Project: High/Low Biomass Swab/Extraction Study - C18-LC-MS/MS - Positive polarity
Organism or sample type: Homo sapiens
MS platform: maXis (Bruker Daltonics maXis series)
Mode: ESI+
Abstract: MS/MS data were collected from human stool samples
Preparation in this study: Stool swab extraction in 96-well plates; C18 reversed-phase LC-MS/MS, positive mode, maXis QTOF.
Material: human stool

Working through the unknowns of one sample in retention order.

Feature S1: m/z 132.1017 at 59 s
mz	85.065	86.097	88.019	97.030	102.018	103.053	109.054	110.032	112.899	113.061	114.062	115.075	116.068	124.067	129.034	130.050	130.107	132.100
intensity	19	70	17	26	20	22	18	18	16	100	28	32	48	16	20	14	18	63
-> Losses from the precursor: NH3 to 115.075. By mass alone: 86.097 C5H12N+. Commonly read as 86.097 (leucine or isoleucine immonium), though other structures fit.

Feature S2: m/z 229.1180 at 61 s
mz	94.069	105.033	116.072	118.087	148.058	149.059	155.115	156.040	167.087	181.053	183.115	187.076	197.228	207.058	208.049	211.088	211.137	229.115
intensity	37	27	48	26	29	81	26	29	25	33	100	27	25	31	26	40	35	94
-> By mass alone: 118.087 C5H12NO2+, 116.072 C5H10NO2+.

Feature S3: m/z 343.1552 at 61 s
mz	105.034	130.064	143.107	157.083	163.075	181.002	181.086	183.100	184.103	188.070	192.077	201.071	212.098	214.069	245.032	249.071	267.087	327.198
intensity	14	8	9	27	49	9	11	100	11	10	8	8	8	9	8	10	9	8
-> Ion C20H23O5+, likely [M+H]+ of C20H22O5; structure open.

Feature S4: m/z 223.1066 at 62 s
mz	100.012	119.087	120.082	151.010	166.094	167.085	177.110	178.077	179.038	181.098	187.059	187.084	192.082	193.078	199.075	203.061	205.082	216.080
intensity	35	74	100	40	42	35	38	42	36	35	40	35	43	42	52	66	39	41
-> Best ion formula, uncertain: C11H15N2O3+. This scan alone may not settle the call. Much of the strong signal is not assigned to this ion.

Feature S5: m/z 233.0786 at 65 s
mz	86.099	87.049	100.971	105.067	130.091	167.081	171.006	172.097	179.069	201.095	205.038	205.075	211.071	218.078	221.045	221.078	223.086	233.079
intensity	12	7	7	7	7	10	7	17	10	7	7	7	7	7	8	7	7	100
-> Best ion formula, uncertain: C11H14NaO4+. This ion alone may not settle the call.

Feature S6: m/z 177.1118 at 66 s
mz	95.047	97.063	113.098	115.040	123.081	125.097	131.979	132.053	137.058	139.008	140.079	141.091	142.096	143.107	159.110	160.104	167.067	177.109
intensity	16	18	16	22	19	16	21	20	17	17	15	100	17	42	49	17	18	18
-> Best ion formula, uncertain: C8H17O4+. Much of the strong signal is not assigned to this ion.

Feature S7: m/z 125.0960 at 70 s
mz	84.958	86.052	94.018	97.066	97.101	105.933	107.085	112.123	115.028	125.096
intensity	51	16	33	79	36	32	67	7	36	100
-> Best ion formula, uncertain: C8H13O+. Estimated probability 0.85.
Possible structures for C8H12O [M+H]+ (probability): 2-methyl-5-propa-1,2-dienyloxolane, C=C=CC1CCC(C)O1 0.10; 2-ethenyl-3-methylideneoxane, C=CC1OCCCC1=C 0.05; 5-ethenyl-2-methyl-3-methylideneoxolane, C=CC1CC(=C)C(C)O1 0.05; 2-ethyl-3-methylcyclopent-2-en-1-one, CCC1=C(C)CCC1=O 0.04; none of these 0.76
Peak formulas, by exact mass: 97.066 C6H9O+; 97.101 C7H13+; 107.085 C8H11+; 125.096 C8H13O+ (precursor)

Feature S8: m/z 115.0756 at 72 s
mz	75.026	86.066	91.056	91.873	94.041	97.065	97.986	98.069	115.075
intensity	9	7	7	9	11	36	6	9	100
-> Ion C6H11O2+, likely [M+H]+ of C6H10O2; structure open.

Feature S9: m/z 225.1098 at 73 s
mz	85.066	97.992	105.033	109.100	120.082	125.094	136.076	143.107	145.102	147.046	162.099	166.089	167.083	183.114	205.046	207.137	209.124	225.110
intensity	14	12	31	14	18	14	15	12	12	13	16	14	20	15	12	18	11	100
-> No confident match or formula.

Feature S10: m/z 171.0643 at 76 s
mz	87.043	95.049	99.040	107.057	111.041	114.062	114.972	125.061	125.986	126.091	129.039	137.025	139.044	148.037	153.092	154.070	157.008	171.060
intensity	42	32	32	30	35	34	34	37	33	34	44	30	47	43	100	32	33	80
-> By mass alone: 87.043 C4H7O2+.

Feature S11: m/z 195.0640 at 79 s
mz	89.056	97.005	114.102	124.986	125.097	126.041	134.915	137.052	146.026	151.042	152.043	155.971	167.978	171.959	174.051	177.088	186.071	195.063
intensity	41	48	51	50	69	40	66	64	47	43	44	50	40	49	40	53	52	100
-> Best ion formula, uncertain: C10H11O4+. This scan alone may not settle the call. Much of the strong signal is not assigned to this ion.

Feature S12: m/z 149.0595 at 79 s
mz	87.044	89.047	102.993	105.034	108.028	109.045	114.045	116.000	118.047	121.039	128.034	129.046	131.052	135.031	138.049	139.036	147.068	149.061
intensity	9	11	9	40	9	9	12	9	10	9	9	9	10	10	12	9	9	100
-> Best ion formula, uncertain: C9H9O2+.

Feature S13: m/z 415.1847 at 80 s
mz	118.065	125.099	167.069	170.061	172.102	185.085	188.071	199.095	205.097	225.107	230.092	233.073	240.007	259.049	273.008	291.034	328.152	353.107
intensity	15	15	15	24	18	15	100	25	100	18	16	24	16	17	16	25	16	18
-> Best ion formula, uncertain: C22H27N2O6+. This scan alone may not settle the call. Estimated probability 0.51.
Peak formulas, by exact mass: 118.065 C8H8N+; 167.069 C9H11O3+; 170.061 C11H8NO+; 188.071 C11H10NO2+; 205.097 C11H13N2O2+; 225.107 C7H17N2O6+; 328.152 C19H22NO4+

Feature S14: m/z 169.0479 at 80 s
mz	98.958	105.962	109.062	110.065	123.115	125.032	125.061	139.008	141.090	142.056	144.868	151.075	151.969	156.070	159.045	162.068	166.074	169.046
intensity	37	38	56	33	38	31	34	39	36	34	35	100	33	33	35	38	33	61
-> Not annotated.

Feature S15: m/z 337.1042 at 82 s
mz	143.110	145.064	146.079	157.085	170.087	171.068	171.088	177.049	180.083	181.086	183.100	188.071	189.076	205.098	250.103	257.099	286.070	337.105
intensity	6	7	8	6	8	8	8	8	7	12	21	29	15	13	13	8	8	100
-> Best ion formula, uncertain: C18H18NaO5+. This ion alone may not settle the call.

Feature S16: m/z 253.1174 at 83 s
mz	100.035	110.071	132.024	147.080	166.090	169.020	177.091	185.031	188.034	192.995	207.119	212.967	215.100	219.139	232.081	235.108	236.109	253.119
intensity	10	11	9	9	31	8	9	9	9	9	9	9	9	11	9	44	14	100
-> Losses from the precursor: H2O to 235.108.

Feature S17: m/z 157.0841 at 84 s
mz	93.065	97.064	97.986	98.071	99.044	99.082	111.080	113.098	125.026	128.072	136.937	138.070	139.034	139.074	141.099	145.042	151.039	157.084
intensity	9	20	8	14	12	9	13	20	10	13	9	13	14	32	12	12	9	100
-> Best ion formula, uncertain: C6H14NaO3+. This ion alone may not settle the call.

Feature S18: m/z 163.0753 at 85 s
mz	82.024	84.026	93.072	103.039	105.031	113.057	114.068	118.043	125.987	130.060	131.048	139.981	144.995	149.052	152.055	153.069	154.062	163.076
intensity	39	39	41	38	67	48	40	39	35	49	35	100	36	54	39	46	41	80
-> Best ion formula, uncertain: C10H11O2+. Much of the strong signal is not assigned to this ion.

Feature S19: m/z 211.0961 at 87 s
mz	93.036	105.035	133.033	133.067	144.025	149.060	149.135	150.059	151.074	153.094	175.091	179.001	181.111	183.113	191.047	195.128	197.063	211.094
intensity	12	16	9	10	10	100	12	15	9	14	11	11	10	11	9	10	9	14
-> Best ion formula, uncertain: C11H15O4+. Estimated probability 0.59.
Possible structures for C11H14O4 [M+H]+ (probability): 2-(2-Hydroxyethoxy)ethyl benzoate, O=C(OCCOCCO)c1ccccc1 0.13; none of these 0.87
Peak formulas, by exact mass: 105.035 C7H5O+; 149.060 C9H9O2+

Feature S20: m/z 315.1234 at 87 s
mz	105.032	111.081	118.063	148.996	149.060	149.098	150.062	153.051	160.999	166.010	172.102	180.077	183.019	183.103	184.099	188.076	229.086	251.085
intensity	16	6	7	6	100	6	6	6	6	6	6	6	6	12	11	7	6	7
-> Tentatively Diethylene glycol dibenzoate, O=C(OCCOCCOC(=O)c1ccccc1)c1ccccc1 or a related isomer (C18H18O5, [M+H]+). Estimated probability 0.57.
Possible structures for C18H18O5 [M+H]+ (probability): Diethylene glycol dibenzoate, O=C(OCCOCCOC(=O)c1ccccc1)c1ccccc1 0.43; none of these 0.57
Peak formulas, by exact mass: 111.081 C7H11O+; 149.060 C9H9O2+; 183.103 C10H15O3+; 229.086 C14H13O3+

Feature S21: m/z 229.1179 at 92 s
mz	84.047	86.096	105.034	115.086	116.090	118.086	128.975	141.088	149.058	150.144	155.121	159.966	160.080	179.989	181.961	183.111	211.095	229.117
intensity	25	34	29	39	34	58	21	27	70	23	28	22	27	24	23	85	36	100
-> The ion is C10H17N2O4+. This scan alone may not settle the call.

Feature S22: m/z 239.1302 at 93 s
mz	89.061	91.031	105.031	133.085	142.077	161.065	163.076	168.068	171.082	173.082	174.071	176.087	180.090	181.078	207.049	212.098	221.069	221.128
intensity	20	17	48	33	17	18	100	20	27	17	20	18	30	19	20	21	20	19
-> Best ion formula, uncertain: C13H19O4+. This scan alone may not settle the call. Much of the strong signal is not assigned to this ion.

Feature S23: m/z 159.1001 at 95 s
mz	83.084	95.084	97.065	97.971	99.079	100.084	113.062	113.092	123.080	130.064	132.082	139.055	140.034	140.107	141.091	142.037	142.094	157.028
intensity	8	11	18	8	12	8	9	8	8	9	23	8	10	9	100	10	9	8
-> Losses from the precursor: C2H4O2 to 99.079, CH2O2 + H2O to 95.084. By mass alone: 83.084 C6H11+.

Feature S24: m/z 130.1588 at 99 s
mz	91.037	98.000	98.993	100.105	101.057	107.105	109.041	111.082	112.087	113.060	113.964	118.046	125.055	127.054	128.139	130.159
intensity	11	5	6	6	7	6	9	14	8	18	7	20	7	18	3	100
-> Best ion formula, uncertain: C8H20N+. This scan alone may not settle the call.

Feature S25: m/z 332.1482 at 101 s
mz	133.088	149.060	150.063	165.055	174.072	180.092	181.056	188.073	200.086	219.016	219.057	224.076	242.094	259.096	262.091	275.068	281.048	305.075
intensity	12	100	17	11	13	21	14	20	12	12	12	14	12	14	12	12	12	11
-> Ion C18H22NO5+, likely [M+H]+ of C18H21NO5; structure open. This scan alone may not settle the call. Estimated probability 0.70.
Possible structures for C18H18O5 [M+NH4]+ (probability): Diethylene glycol dibenzoate, O=C(OCCOCCOC(=O)c1ccccc1)c1ccccc1 0.11; none of these 0.89
Peak formulas, by exact mass: 149.060 C9H9O2+; 165.055 C9H9O3+; 188.073 C11H10NO2+; 259.096 C15H15O4+
